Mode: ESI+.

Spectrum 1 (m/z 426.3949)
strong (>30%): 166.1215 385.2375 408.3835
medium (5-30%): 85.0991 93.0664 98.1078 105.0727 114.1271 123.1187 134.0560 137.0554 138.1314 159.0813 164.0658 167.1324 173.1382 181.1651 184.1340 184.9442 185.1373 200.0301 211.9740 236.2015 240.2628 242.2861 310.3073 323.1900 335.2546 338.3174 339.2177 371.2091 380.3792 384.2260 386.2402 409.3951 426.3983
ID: Best ion formula, uncertain: C26H52NO3+. Observed at 427 s.

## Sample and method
Source given for the study: Homo sapiens
Mass spectrometer: maXis
Method: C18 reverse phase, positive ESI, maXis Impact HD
Extract: SPE, 100% methanol elution
Material: culture supernatant
Medium: brain heart infusion broth
Setting: aerobic
Strain: Lactobacillus crispatus EX533959VC07
Study: HMP cultures full set
